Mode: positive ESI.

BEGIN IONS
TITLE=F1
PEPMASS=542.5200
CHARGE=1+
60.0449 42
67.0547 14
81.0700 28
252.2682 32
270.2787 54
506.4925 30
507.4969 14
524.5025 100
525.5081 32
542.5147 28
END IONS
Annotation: By mass alone: 81.0700 C6H9+, 67.0547 C5H7+, 60.0449 C2H6NO+. RT = 6.6 min

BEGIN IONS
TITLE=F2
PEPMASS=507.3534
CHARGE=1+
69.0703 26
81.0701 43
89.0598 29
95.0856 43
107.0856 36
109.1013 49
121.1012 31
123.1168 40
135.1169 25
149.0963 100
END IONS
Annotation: Formula candidates: C26H51O9+ 0.48. By mass alone: 135.1169 C10H15+, 123.1168 C9H15+, 121.1012 C9H13+, 109.1013 C8H13+, 107.0856 C8H11+, 95.0856 C7H11+, 89.0598 C4H9O2+, 81.0701 C6H9+, 69.0703 C5H9+. RT = 5.4 min

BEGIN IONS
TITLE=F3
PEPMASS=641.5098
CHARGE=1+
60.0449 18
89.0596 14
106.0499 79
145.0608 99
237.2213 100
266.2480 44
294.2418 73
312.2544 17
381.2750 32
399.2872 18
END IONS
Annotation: Ion C36H69N2O7+, likely [M+H]+ of C36H68N2O7; structure open. Class: Carboxylic acids and derivatives. RT = 6.5 min.
Ranked candidates for C36H68N2O7 [M+H]+: CC(C)CCCCCCCCCCCC(=O)OC(CCCCCCCCCCC(C)C)CC(=O)NCC(=O)NC(CO)C(=O)O: 0.10; Topostin D (D640), CCCCCCCCCCCCCC(CC(=O)NCC(=O)NC(CO)C(=O)O)OC(=O)CCCCCCCCCCCC(C)C: 0.08; something else: 0.82
Peak assignments: m/z 399.2872 C21H39N2O5+; m/z 381.2750 C21H37N2O4+; m/z 312.2544 C18H34NO3+; m/z 294.2418 C18H32NO2+; m/z 266.2480 C17H32NO+; m/z 237.2213 C16H29O+; m/z 145.0608 C5H9N2O3+; m/z 106.0499 C3H8NO3+; m/z 60.0449 C2H6NO+

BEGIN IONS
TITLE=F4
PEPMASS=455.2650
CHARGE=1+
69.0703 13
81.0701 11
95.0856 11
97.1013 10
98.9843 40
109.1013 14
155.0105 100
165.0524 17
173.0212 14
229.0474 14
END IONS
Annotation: By mass alone: 109.1013 C8H13+, 97.1013 C7H13+, 95.0856 C7H11+, 81.0701 C6H9+, 69.0703 C5H9+. RT = 5.3 min

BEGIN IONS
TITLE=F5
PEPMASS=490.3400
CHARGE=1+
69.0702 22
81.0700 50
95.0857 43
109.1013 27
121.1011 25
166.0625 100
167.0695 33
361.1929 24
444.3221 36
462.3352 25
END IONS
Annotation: By mass alone: 121.1011 C9H13+, 109.1013 C8H13+, 95.0857 C7H11+, 81.0700 C6H9+, 69.0702 C5H9+. RT = 6.0 min

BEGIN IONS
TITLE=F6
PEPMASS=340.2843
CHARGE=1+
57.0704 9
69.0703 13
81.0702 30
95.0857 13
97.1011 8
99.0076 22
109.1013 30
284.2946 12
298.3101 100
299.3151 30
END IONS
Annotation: Best ion formula, uncertain: C20H38NO3+. RT = 5.8 min

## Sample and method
Source: Rattus norvegicus
Instrument: Q Exactive
Preparation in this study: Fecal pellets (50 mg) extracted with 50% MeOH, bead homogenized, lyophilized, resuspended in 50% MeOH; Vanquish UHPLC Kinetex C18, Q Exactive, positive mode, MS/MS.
Material: feces
Title: ONR RatStudy
